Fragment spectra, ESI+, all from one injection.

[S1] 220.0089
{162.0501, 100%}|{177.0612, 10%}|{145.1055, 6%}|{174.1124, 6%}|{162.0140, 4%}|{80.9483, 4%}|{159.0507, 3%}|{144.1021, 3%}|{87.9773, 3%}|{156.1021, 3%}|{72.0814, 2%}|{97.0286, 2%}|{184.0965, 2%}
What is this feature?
Likely iron adduct ion: FeC6H14NO2S+. This scan alone may not settle the call. Confidence 0.85. RT 0.4 min.

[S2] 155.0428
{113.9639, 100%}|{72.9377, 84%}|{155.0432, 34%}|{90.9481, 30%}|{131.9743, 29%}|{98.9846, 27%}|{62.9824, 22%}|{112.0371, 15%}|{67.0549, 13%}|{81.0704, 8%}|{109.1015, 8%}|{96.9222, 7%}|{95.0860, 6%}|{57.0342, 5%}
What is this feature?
Best ion formula, uncertain: C4H8N2NaO3+. Some main peaks are unassigned, so the spectrum may be mixed. RT 0.4 min.

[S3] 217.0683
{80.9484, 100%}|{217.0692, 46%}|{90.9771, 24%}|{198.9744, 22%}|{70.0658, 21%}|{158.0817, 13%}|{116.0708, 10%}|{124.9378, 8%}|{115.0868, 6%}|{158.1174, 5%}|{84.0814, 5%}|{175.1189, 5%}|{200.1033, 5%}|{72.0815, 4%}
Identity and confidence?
Reads as inorganic or metal-containing ion. This scan alone may not settle the call. Confidence 0.78. RT 0.4 min.

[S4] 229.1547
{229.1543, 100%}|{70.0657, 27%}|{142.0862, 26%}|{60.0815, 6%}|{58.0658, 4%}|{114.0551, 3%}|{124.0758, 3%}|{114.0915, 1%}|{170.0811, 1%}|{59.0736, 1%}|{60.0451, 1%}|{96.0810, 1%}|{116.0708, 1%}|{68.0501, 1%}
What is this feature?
Likely Tmap, CC(C(=O)N1CCCC1C(=O)[O-])[N+](C)(C)C (C11H21N2O3, [M]+). Likely class: Carboxylic acids and derivatives. Confidence 0.70. RT 0.4 min.
Peaks:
  58.0658 C3H8N+
  60.0815 C3H10N+ protonated trimethylamine
  70.0657 C4H8N+ pyrrolinium (proline/pyrrolidine immonium)
  114.0551 C5H8NO2+
  114.0915 C6H12NO+
  124.0758 C7H10NO+
  142.0862 C7H12NO2+ (loss of C4H9NO)
  170.0811 C8H12NO3+ (loss of C3H9N)
  229.1543 C11H21N2O3+ (precursor)
Chance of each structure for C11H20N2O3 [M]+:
  Tmap, CC(C(=O)N1CCCC1C(=O)[O-])[N+](C)(C)C 0.70
  something else 0.30

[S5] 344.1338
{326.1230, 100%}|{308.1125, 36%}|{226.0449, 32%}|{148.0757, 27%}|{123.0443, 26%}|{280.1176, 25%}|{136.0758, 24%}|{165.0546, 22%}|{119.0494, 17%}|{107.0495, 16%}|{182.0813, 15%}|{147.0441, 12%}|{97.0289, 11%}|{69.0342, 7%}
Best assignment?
Likely N-Fructosyl tyrosine, O=C(O)C(Cc1ccc(O)cc1)NCC1(O)OC(CO)C(O)C1O or a close isomer (C15H21NO8, [M+H]+). Confidence 0.80. RT 0.5 min.
Peaks:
  69.0342 C4H5O+
  97.0289 C5H5O2+
  107.0495 C7H7O+
  119.0494 C8H7O+
  123.0443 C7H7O2+
  136.0758 C8H10NO+
  147.0441 C9H7O2+
  148.0757 C9H10NO+
  165.0546 C9H9O3+
  182.0813 C9H12NO3+
  280.1176 C14H18NO5+ (loss of CH2O2 + H2O)
  308.1125 C15H18NO6+ (loss of 2 H2O)
  326.1230 C15H20NO7+ (loss of H2O)
Chance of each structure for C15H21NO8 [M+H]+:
  N-Fructosyl tyrosine, O=C(O)C(Cc1ccc(O)cc1)NCC1(O)OC(CO)C(O)C1O 0.24
  N-(1-deoxy-fructopyranos-1-yl)-tyrosine betaine, O=C(O)C(Cc1ccc(O)cc1)NCC1(O)OCC(O)C(O)C1O 0.17
  O=C(O)C(Cc1ccc(O)cc1)NCC(=O)C(O)C(O)C(O)CO 0.03
  something else 0.56

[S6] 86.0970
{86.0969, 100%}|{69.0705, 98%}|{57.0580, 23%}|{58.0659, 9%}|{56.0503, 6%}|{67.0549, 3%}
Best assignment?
Ion C5H12N+, likely [M+H]+ of C5H11N; structure open. Confidence 0.82. RT 0.5 min.
Peaks:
  56.0503 C3H6N+ (loss of C2H6)
  58.0659 C3H8N+ (loss of C2H4)
  69.0705 C5H9+ (loss of NH3)
  86.0969 C5H12N+ (precursor)

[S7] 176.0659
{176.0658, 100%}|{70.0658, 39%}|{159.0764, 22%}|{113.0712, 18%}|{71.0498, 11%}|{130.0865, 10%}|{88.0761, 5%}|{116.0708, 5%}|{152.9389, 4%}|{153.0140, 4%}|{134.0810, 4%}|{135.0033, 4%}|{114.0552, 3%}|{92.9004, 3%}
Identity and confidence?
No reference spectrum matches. No formula scored well. Fragments with one fitting formula: 113.0712 C5H9N2O+. RT 0.5 min.

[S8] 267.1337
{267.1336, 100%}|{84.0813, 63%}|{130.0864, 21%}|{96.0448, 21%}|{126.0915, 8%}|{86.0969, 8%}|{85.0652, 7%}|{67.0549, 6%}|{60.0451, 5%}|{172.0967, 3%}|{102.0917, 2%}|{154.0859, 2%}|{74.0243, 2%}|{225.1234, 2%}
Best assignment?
Ion C13H19N2O4+, likely [M+H]+ of C13H18N2O4; structure open. Likely class: Carboxylic acids and derivatives. Confidence 0.73. RT 0.5 min.
Peaks:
  60.0451 C2H6NO+
  67.0549 C5H7+
  84.0813 C5H10N+
  85.0652 C5H9O+
  86.0969 C5H12N+
  96.0448 C5H6NO+
  126.0915 C7H12NO+
  130.0864 C6H12NO2+
  172.0967 C8H14NO3+ (loss of C5H5NO)
  267.1336 C13H19N2O4+ (precursor)
Chance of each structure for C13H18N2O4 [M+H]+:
  CC(=O)NC(CCCCn1ccc(=O)cc1)C(=O)O (in silico) 0.12
  CC(=O)NC(CCCC[n+]1cccc(O)c1)C(=O)[O-] (in silico) 0.03
  something else 0.85

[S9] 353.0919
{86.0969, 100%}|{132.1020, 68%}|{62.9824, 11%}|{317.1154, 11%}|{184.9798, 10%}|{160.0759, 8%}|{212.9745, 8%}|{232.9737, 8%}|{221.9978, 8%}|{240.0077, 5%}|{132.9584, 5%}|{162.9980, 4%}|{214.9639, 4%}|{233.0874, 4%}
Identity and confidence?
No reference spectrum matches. No formula scored well. Neutral losses: HCl to 317.1154. Fragments with one fitting formula: 86.0969 C5H12N+. Commonly read as 86.0969 (leucine or isoleucine immonium), though other structures fit. RT 0.5 min.

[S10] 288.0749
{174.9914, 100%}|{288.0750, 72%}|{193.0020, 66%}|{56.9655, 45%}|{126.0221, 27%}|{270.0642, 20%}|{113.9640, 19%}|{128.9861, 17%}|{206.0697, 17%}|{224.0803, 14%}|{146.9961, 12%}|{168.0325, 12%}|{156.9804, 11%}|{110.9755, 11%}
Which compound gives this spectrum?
Ion C8H18NO8S+, likely [M+H]+ of C8H17NO8S; structure open. This scan alone may not settle the call. Confidence 0.70. RT 0.5 min.
Peaks:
  110.9755 CH3O4S+
  113.9640 C3NO2S+
  126.0221 C2H8NO3S+
  128.9861 CH5O5S+
  156.9804 C2H5O6S+
  168.0325 C4H10NO4S+
  174.9914 C2H7O7S+
  270.0642 C8H16NO7S+ (loss of H2O)
  288.0750 C8H18NO8S+ (precursor)
Chance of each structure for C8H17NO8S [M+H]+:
  O=CC(NCCS(=O)(=O)O)C(O)C(O)C(O)CO (in silico) 0.11
  O=C(CNCCS(=O)(=O)O)C(O)C(O)C(O)CO 0.03
  something else 0.86

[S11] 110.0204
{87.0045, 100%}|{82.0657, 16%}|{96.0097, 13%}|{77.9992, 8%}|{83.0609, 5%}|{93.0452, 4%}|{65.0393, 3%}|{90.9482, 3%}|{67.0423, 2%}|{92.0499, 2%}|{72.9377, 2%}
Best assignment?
Likely magnesium adduct ion: MgC2H4N3O+. This scan alone may not settle the call. Confidence 0.90. RT 0.5 min.

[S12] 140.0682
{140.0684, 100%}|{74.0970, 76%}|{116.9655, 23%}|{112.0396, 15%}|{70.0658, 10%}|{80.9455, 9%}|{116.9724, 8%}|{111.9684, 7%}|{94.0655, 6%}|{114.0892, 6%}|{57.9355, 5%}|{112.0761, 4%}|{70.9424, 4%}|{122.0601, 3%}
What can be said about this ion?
Reads as inorganic or metal-containing ion. This scan alone may not settle the call. Confidence 0.78. RT 0.5 min.

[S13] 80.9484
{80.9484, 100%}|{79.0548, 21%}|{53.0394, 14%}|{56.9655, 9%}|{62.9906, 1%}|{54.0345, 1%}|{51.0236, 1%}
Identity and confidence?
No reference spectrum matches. No formula scored well. RT 0.5 min.

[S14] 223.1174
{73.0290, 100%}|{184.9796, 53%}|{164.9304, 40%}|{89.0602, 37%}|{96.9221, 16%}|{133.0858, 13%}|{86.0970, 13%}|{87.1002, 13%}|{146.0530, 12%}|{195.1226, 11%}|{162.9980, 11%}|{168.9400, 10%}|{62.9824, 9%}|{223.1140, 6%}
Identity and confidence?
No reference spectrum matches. No formula scored well. Neutral losses: CO to 195.1226. Fragments with one fitting formula: 89.0602 C4H9O2+, 86.0970 C5H12N+, 73.0290 C3H5O2+. Commonly read as 89.0602 (polyethylene glycol unit), though other structures fit. RT 0.5 min.

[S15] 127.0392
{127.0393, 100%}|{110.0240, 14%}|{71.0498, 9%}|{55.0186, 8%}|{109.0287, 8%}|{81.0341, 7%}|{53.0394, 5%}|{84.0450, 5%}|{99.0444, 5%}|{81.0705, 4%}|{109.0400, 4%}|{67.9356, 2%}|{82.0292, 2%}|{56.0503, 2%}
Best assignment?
Composition C6H7O3+; not identified further. Likely class: Pyrans. Confidence 0.99. RT 0.5 min.
Peaks:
  53.0394 C4H5+ (loss of C2H2O3)
  55.0186 C3H3O+ (loss of C3H4O2)
  71.0498 C4H7O+ (loss of C2O2)
  81.0341 C5H5O+ (loss of CH2O2)
  99.0444 C5H7O2+ (loss of CO)
  109.0287 C6H5O2+ (loss of H2O)
  127.0393 C6H7O3+ (precursor)

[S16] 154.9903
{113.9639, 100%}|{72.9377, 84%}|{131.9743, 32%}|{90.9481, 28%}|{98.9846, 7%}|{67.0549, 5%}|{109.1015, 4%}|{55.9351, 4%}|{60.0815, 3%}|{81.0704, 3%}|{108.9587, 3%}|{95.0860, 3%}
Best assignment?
Reads as inorganic or metal-containing ion. Confidence 0.80. RT 0.5 min.

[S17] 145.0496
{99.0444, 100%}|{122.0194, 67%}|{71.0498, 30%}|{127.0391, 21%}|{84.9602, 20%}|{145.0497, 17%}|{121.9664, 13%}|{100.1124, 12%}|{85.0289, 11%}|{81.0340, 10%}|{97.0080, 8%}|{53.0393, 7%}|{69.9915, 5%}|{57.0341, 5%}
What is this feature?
Best ion formula, uncertain: C6H9O4+. Confidence 0.88. RT 0.5 min.
Peaks:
  53.0393 C4H5+ (loss of C2H4O4)
  57.0341 C3H5O+ (loss of C3H4O3)
  71.0498 C4H7O+ (loss of C2H2O3)
  81.0340 C5H5O+ (loss of CH2O2 + H2O)
  85.0289 C4H5O2+ (loss of C2H4O2)
  99.0444 C5H7O2+ (loss of CH2O2)
  127.0391 C6H7O3+ (loss of H2O)
  145.0497 C6H9O4+ (precursor)

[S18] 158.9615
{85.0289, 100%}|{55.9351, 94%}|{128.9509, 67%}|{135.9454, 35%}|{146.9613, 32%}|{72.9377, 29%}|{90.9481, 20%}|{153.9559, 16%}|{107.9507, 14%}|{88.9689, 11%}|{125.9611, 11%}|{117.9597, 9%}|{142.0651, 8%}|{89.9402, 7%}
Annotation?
Reads as inorganic or metal-containing ion. Confidence 0.80. RT 0.6 min.

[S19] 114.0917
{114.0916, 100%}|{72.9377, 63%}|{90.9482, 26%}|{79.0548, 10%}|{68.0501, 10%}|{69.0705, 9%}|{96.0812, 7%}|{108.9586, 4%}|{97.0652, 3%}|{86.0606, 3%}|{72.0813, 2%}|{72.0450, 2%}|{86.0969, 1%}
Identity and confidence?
Ion C6H12NO+, likely [M+H]+ of C6H11NO; structure open. RT 0.6 min.

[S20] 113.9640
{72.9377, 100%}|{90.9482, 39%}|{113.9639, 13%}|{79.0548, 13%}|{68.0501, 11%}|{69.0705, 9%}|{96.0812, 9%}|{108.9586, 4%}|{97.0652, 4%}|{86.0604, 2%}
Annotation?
Likely iron adduct ion: FeC2H4NO+. Confidence 0.97. RT 0.6 min.

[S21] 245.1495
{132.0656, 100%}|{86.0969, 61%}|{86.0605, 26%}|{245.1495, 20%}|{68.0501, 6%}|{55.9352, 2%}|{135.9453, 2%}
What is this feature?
Tentatively CC(C)CC(N)C(=O)N1CC(O)CC1C(=O)O or a related isomer (C11H20N2O4, [M+H]+). Confidence 0.70. RT 0.6 min.
Peaks:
  68.0501 C4H6N+
  86.0605 C4H8NO+
  86.0969 C5H12N+
  132.0656 C5H10NO3+
  245.1495 C11H21N2O4+ (precursor)
Chance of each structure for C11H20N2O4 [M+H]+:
  CC(C)CC(N)C(=O)N1CC(O)CC1C(=O)O 0.70
  isoleucyl-hydroxyproline, CCC(C)C(N)C(=O)N1CC(O)CC1C(=O)O 0.13
  something else 0.17

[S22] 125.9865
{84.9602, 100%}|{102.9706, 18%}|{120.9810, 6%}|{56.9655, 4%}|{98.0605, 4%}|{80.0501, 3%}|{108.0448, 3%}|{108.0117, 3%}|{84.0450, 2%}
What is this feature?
Likely calcium adduct ion: CaC3H4NO2+. Confidence 0.65. RT 0.6 min.

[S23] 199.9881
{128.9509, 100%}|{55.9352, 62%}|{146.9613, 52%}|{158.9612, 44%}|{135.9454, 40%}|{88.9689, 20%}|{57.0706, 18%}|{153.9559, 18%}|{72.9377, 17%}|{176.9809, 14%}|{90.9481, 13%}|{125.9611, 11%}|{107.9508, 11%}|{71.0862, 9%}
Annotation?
Reads as inorganic or metal-containing ion. Confidence 0.80. RT 0.6 min.

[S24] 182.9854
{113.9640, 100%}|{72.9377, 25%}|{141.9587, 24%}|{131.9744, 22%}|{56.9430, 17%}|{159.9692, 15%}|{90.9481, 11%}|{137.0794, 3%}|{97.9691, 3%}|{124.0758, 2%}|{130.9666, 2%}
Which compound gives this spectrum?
Reads as inorganic or metal-containing ion. Confidence 0.80. RT 0.6 min.

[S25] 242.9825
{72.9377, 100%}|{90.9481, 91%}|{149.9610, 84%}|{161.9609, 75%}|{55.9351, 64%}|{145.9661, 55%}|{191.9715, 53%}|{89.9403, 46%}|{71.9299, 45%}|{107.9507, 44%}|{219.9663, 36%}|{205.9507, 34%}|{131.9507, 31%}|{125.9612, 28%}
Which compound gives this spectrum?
Reads as inorganic or metal-containing ion. Confidence 0.80. RT 0.6 min.

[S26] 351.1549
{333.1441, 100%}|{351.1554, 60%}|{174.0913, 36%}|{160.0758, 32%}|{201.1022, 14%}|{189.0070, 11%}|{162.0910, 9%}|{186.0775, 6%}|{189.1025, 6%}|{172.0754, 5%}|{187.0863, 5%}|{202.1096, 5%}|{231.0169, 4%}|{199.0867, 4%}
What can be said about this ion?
Best ion formula, uncertain: C17H23N2O6+. Confidence 0.56. RT 0.7 min.
Peaks:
  160.0758 C10H10NO+
  162.0910 C10H12NO+
  172.0754 C11H10NO+
  174.0913 C11H12NO+
  186.0775 C8H12NO4+
  187.0863 C11H11N2O+
  189.1025 C11H13N2O+
  199.0867 C12H11N2O+
  201.1022 C12H13N2O+
  333.1441 C17H21N2O5+ (loss of H2O)
  351.1554 C17H23N2O6+ (precursor)

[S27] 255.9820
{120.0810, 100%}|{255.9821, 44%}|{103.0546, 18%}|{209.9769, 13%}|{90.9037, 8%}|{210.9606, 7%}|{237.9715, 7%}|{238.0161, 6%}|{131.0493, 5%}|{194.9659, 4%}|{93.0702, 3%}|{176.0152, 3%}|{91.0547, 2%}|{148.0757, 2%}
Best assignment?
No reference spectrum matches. No formula scored well. Neutral losses: CH2O2 to 209.9769. RT 0.7 min.

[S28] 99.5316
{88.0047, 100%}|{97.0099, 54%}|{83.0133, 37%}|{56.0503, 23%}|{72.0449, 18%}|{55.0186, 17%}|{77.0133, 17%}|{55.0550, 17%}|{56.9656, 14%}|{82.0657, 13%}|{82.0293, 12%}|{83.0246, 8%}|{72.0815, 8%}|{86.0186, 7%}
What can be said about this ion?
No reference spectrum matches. No formula scored well. RT 0.7 min.

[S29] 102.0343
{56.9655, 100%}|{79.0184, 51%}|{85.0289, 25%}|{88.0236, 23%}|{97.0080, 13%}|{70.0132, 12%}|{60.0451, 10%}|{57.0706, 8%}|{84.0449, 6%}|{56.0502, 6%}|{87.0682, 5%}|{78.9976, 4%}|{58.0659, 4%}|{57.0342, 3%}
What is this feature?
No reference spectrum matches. No formula scored well. RT 0.7 min.

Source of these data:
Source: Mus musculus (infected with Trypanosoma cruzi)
MS platform: Q Exactive
Study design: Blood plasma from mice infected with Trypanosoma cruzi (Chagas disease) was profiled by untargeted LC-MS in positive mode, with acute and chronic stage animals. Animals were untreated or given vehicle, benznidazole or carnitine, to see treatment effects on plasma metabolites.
Treatment: untreated
Method: polar C18, positive mode, Q Exactive
Material: blood plasma
Latitude and longitude as deposited: 35.19 N, 97.44 W
Extract: methanol (100%)
Health: acute Chagas disease
Project: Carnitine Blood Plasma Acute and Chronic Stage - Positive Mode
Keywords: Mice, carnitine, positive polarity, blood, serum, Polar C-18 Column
